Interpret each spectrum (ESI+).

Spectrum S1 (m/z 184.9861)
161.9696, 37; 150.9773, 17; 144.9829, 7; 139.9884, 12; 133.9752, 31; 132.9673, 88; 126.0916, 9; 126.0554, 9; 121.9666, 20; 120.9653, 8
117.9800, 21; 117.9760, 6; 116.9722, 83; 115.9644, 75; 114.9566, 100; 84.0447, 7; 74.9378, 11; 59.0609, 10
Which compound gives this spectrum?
Reads as inorganic or metal-containing ion. Eluted at 6.5 min.

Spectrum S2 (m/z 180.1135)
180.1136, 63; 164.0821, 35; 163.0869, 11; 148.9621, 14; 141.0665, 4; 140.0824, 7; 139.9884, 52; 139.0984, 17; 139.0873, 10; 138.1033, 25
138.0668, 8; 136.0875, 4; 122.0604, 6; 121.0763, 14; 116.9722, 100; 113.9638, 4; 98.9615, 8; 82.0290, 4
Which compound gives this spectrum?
Ion formula probably C9H14N3O+. This ion alone may not settle the call. Much of the strong signal is not assigned to this ion. Eluted at 6.5 min.

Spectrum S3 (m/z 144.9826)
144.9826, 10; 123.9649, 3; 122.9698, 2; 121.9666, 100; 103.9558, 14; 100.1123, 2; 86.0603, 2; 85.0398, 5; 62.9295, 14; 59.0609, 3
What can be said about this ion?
Reads as inorganic or metal-containing ion. Eluted at 6.5 min.

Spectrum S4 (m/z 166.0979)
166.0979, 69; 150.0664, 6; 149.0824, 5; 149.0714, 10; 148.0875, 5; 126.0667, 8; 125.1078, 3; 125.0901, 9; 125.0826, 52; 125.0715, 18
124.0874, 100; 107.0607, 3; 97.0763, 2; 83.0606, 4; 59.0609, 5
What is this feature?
C8H12N3O+; most likely C8H11N3O as [M+H]+. No structure assigned. Eluted at 6.5 min.
Structure candidates for C8H11N3O [M+H]+, most likely first: N-(2,5-dimethylpyrimidin-4-yl)acetamide, CC(=O)Nc1nc(C)ncc1C (in silico) 0.09 | CC(=O)Nc1cnc(C)nc1C (in silico) 0.04 | CC(=O)Nc1nc(C)cnc1C (in silico) 0.04 | something else 0.83
Fragment ions: 59.0609 = C2H7N2+ | 124.0874 = C6H10N3+ (C2H2O lost) | 125.0715 = C6H9N2O+ (C2H3N lost) | 126.0667 = C5H8N3O+ (C3H4 lost) | 148.0875 = C8H10N3+ (H2O lost) | 149.0714 = C8H9N2O+ (NH3 lost) | 150.0664 = C7H8N3O+ (CH4 lost) | 166.0979 = C8H12N3O+ precursor

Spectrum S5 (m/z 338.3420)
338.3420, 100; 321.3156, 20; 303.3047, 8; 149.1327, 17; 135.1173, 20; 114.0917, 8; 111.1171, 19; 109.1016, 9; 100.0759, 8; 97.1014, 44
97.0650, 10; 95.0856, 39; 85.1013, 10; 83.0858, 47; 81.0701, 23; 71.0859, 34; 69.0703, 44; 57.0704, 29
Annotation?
C22H44NO+; most likely C22H43NO as [M+H]+. No structure assigned. Likely class: Fatty Acyls. Eluted at 6.5 min.
Fragment ions: 57.0704 = C4H9+ | 69.0703 = C5H9+ | 71.0859 = C5H11+ | 81.0701 = C6H9+ | 83.0858 = C6H11+ | 85.1013 = C6H13+ | 95.0856 = C7H11+ | 97.0650 = C6H9O+ | 97.1014 = C7H13+ | 100.0759 = C5H10NO+ | 109.1016 = C8H13+ | 111.1171 = C8H15+ | 114.0917 = C6H12NO+ | 135.1173 = C10H15+ | 149.1327 = C11H17+ | 303.3047 = C22H39+ (H2O + NH3 lost) | 321.3156 = C22H41O+ (NH3 lost) | 338.3420 = C22H44NO+ precursor

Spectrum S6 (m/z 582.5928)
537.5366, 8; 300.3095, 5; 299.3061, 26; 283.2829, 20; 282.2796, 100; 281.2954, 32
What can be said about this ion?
[M+NH4]+ of C36H72N2O2; probably N-[2-(hexadecanoylamino)ethyl]octadecanamide, CCCCCCCCCCCCCCCCCC(=O)NCCNC(=O)CCCCCCCCCCCCCCC or a near isomer. Eluted at 6.6 min.
Structure candidates for C36H72N2O2 [M+NH4]+, most likely first: N-[2-(hexadecanoylamino)ethyl]octadecanamide, CCCCCCCCCCCCCCCCCC(=O)NCCNC(=O)CCCCCCCCCCCCCCC 0.71 | something else 0.29
Fragment ions: 281.2954 = C18H37N2+ | 282.2796 = C18H36NO+ | 299.3061 = C18H39N2O+ | 537.5366 = C34H69N2O2+ (C2H7N lost)

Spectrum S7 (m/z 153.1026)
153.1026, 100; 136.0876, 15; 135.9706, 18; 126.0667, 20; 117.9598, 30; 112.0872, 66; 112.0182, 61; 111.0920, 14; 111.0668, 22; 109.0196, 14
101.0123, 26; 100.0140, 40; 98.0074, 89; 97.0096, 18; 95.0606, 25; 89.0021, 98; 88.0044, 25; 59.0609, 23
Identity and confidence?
Ion formula probably C8H13N2O+. A better scan would help confirm this. Much of the strong signal is not assigned to this ion. Eluted at 6.6 min.

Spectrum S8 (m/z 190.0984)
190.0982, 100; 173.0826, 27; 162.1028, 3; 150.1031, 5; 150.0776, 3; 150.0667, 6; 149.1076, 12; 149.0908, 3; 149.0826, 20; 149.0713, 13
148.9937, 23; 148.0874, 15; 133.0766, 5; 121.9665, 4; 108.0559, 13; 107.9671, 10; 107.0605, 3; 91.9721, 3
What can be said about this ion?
Ion formula probably C10H12N3O+. The call may need more than this one scan. Eluted at 6.6 min.

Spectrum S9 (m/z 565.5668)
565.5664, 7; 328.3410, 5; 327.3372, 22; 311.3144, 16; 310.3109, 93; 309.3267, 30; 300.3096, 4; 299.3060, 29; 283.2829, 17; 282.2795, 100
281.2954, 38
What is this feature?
[M+H]+ of C36H72N2O2; probably N-[2-(hexadecanoylamino)ethyl]octadecanamide, CCCCCCCCCCCCCCCCCC(=O)NCCNC(=O)CCCCCCCCCCCCCCC or a near isomer. Likely class: Fatty Acyls. Eluted at 6.6 min.
Structure candidates for C36H72N2O2 [M+H]+, most likely first: N-[2-(hexadecanoylamino)ethyl]octadecanamide, CCCCCCCCCCCCCCCCCC(=O)NCCNC(=O)CCCCCCCCCCCCCCC 0.73 | something else 0.27
Fragment ions: 281.2954 = C18H37N2+ | 282.2795 = C18H36NO+ | 299.3060 = C18H39N2O+ | 309.3267 = C20H41N2+ | 310.3109 = C20H40NO+ | 327.3372 = C20H43N2O+ | 565.5664 = C36H73N2O2+ precursor

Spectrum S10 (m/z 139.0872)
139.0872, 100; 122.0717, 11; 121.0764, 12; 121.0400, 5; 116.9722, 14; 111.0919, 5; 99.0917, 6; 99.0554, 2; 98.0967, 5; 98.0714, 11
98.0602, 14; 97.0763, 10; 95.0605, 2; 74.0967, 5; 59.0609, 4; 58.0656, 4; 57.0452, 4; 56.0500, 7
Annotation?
Ion formula probably C7H11N2O+. Eluted at 6.6 min.
Fragment ions: 56.0500 = C3H6N+ (C4H5NO lost) | 57.0452 = C2H5N2+ (C5H6O lost) | 58.0656 = C3H8N+ (C4H3NO lost) | 59.0609 = C2H7N2+ (C5H4O lost) | 95.0605 = C5H7N2+ (C2H4O lost) | 97.0763 = C5H9N2+ (C2H2O lost) | 98.0602 = C5H8NO+ (C2H3N lost) | 99.0554 = C4H7N2O+ (C3H4 lost) | 111.0919 = C6H11N2+ (CO lost) | 121.0764 = C7H9N2+ (H2O lost) | 139.0872 = C7H11N2O+ precursor

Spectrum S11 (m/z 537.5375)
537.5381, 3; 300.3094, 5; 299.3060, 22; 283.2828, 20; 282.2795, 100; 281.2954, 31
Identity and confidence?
[M+H]+ of C34H68N2O2; a weak lead is N-[2-(hexadecanoylamino)ethyl]hexadecanamide, CCCCCCCCCCCCCCCC(=O)NCCNC(=O)CCCCCCCCCCCCCCC or something close to it. Likely class: Fatty Acyls. Eluted at 6.6 min.
Structure candidates for C34H68N2O2 [M+H]+, most likely first: N-[2-(hexadecanoylamino)ethyl]hexadecanamide, CCCCCCCCCCCCCCCC(=O)NCCNC(=O)CCCCCCCCCCCCCCC 0.68 | something else 0.32
Fragment ions: 281.2954 = C18H37N2+ | 282.2795 = C18H36NO+ | 299.3060 = C18H39N2O+ | 537.5381 = C34H69N2O2+ precursor

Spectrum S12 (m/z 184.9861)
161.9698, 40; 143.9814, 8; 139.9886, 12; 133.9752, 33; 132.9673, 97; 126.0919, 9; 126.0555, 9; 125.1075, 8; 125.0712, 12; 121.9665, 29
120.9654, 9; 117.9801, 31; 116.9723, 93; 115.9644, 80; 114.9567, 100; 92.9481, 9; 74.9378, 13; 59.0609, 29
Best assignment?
Reads as inorganic or metal-containing ion. A better scan would help confirm this. Eluted at 6.6 min.

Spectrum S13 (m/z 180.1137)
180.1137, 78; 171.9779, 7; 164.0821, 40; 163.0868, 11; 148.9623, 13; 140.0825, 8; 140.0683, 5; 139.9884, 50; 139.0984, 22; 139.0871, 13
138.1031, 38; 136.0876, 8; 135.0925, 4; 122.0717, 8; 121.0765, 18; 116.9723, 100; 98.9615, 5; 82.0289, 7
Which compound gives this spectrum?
Ion formula probably C9H14N3O+. This ion alone may not settle the call. Eluted at 6.6 min.

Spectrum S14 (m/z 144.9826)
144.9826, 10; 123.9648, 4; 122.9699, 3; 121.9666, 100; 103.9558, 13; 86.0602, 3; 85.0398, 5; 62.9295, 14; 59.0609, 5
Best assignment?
Reads as inorganic or metal-containing ion. Eluted at 6.6 min.

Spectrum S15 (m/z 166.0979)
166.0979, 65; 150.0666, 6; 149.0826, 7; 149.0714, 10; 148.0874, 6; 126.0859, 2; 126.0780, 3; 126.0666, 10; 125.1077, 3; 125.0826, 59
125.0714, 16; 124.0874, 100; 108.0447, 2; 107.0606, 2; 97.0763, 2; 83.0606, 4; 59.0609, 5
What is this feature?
C8H12N3O+; most likely C8H11N3O as [M+H]+. No structure assigned. Eluted at 6.6 min.
Structure candidates for C8H11N3O [M+H]+, most likely first: N-(2,5-dimethylpyrimidin-4-yl)acetamide, CC(=O)Nc1nc(C)ncc1C (in silico) 0.09 | CC(=O)Nc1cnc(C)nc1C (in silico) 0.04 | CC(=O)Nc1nc(C)cnc1C (in silico) 0.04 | something else 0.83
Fragment ions: 59.0609 = C2H7N2+ | 83.0606 = C4H7N2+ (C4H5NO lost) | 124.0874 = C6H10N3+ (C2H2O lost) | 125.0714 = C6H9N2O+ (C2H3N lost) | 126.0666 = C5H8N3O+ (C3H4 lost) | 148.0874 = C8H10N3+ (H2O lost) | 149.0714 = C8H9N2O+ (NH3 lost) | 150.0666 = C7H8N3O+ (CH4 lost) | 166.0979 = C8H12N3O+ precursor

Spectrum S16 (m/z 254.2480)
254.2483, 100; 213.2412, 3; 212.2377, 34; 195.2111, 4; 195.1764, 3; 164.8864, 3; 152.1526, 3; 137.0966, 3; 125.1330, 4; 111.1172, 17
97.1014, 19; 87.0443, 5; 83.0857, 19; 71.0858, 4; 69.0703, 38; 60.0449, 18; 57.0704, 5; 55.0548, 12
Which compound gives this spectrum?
C16H32NO+; most likely C16H31NO as [M+H]+. No structure assigned. Eluted at 6.7 min.
Fragment ions: 55.0548 = C4H7+ | 57.0704 = C4H9+ | 60.0449 = C2H6NO+ | 69.0703 = C5H9+ | 71.0858 = C5H11+ | 83.0857 = C6H11+ | 97.1014 = C7H13+ | 111.1172 = C8H15+ | 125.1330 = C9H17+ | 137.0966 = C9H13O+ | 195.2111 = C14H27+ (C2H5NO lost) | 212.2377 = C14H30N+ (C2H2O lost) | 254.2483 = C16H32NO+ precursor

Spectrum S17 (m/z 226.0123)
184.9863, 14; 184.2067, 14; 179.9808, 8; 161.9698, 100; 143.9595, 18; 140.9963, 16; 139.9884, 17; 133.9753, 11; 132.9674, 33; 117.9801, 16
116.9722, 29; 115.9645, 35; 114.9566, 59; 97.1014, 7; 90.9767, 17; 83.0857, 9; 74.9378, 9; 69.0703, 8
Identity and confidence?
Reads as inorganic or metal-containing ion. Eluted at 6.7 min.

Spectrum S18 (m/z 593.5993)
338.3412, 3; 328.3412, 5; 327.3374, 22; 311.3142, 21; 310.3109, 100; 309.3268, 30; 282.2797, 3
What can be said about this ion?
[M+H]+ of C38H76N2O2; probably CCCCCCCCCCCCCCCCCC(=O)NCCNC(=O)CCCCCCCCCCCCCCCCC or a near isomer. Likely class: Fatty Acyls. Eluted at 6.7 min.
Structure candidates for C38H76N2O2 [M+H]+, most likely first: CCCCCCCCCCCCCCCCCC(=O)NCCNC(=O)CCCCCCCCCCCCCCCCC 0.75 | something else 0.25
Fragment ions: 309.3268 = C20H41N2+ | 310.3109 = C20H40NO+ | 327.3374 = C20H43N2O+

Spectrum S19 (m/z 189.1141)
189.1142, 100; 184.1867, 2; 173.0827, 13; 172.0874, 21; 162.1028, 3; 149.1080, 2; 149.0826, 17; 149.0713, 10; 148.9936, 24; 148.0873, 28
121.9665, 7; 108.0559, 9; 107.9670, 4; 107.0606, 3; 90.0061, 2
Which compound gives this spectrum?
Ion formula probably C10H13N4+. A better scan would help confirm this. Eluted at 6.7 min.
Fragment ions: 107.0606 = C6H7N2+ (C4H6N2 lost) | 108.0559 = C5H6N3+ (C5H7N lost) | 148.0873 = C8H10N3+ (C2H3N lost) | 149.0826 = C7H9N4+ (C3H4 lost) | 149.1080 = C9H13N2+ (CN2 lost) | 162.1028 = C9H12N3+ (HCN lost) | 172.0874 = C10H10N3+ (NH3 lost) | 173.0827 = C9H9N4+ (CH4 lost) | 189.1142 = C10H13N4+ precursor

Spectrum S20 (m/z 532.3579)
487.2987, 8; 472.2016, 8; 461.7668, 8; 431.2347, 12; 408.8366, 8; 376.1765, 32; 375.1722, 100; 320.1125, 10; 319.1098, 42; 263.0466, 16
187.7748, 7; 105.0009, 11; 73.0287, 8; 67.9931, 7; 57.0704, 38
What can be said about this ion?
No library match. No formula scored well. By mass alone: 73.0287 C3H5O2+, 57.0704 C4H9+. Eluted at 6.7 min.

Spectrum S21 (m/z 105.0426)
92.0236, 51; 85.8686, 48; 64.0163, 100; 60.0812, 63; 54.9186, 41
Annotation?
Ion formula probably C4H6N2Na+. Eluted at 6.7 min.

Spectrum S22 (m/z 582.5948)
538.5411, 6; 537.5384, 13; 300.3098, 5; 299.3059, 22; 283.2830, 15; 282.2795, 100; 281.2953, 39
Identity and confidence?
[M+NH4]+ of C36H72N2O2; probably N-[2-(hexadecanoylamino)ethyl]octadecanamide, CCCCCCCCCCCCCCCCCC(=O)NCCNC(=O)CCCCCCCCCCCCCCC or a near isomer. Eluted at 6.7 min.
Structure candidates for C36H72N2O2 [M+NH4]+, most likely first: N-[2-(hexadecanoylamino)ethyl]octadecanamide, CCCCCCCCCCCCCCCCCC(=O)NCCNC(=O)CCCCCCCCCCCCCCC 0.71 | something else 0.29
Fragment ions: 281.2953 = C18H37N2+ | 282.2795 = C18H36NO+ | 299.3059 = C18H39N2O+ | 537.5384 = C34H69N2O2+ (C2H7N lost)

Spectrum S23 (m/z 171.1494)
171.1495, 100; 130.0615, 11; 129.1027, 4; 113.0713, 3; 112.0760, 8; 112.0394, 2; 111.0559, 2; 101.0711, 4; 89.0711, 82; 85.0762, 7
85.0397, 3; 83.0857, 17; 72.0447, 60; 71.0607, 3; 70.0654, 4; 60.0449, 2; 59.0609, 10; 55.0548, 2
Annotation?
C9H19N2O+; most likely C9H18N2O as [M+H]+. No structure assigned. Eluted at 6.8 min.
Structure candidates for C9H18N2O [M+H]+, most likely first: 3-Cyclohexyl-1,1-dimethylurea, CN(C)C(=O)NC1CCCCC1 0.27 | something else 0.73
Fragment ions: 59.0609 = C2H7N2+ | 70.0654 = C4H8N+ | 72.0447 = C3H6NO+ (C6H13N lost) | 83.0857 = C6H11+ (C3H8N2O lost) | 85.0762 = C4H9N2+ (C5H10O lost) | 89.0711 = C3H9N2O+ (C6H10 lost) | 101.0711 = C4H9N2O+ (C5H10 lost) | 112.0760 = C6H10NO+ (C3H9N lost) | 129.1027 = C6H13N2O+ (C3H6 lost) | 171.1495 = C9H19N2O+ precursor

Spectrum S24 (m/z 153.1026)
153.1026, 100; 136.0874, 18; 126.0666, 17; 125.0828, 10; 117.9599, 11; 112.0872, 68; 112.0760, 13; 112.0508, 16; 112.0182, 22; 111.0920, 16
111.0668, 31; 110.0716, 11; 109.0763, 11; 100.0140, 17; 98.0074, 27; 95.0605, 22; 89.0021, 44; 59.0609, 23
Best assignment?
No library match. No formula scored well. Precursor loses C2H2O to 111.0920. By mass alone: 112.0872 C5H10N3+, 112.0760 C6H10NO+, 111.0920 C6H11N2+, 111.0668 C4H7N4+, 110.0716 C5H8N3+, 109.0763 C6H9N2+, 95.0605 C5H7N2+, 59.0609 C2H7N2+. Eluted at 6.8 min.

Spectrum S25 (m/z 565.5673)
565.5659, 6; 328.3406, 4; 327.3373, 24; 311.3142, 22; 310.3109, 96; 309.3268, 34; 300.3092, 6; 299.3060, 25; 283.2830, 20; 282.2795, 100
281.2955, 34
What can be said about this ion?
[M+H]+ of C36H72N2O2; probably N-[2-(hexadecanoylamino)ethyl]octadecanamide, CCCCCCCCCCCCCCCCCC(=O)NCCNC(=O)CCCCCCCCCCCCCCC or a near isomer. Likely class: Fatty Acyls. Eluted at 6.8 min.
Structure candidates for C36H72N2O2 [M+H]+, most likely first: N-[2-(hexadecanoylamino)ethyl]octadecanamide, CCCCCCCCCCCCCCCCCC(=O)NCCNC(=O)CCCCCCCCCCCCCCC 0.73 | something else 0.27
Fragment ions: 281.2955 = C18H37N2+ | 282.2795 = C18H36NO+ | 299.3060 = C18H39N2O+ | 309.3268 = C20H41N2+ | 310.3109 = C20H40NO+ | 327.3373 = C20H43N2O+ | 565.5659 = C36H73N2O2+ precursor

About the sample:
Sample origin: Mus musculus
Instrument: Q Exactive
Study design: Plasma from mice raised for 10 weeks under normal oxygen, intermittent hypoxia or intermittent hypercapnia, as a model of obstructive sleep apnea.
Material: blood plasma
Time: 10 weeks
Study: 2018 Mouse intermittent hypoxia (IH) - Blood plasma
Keywords: intermittent hypoxia, Blood plasma
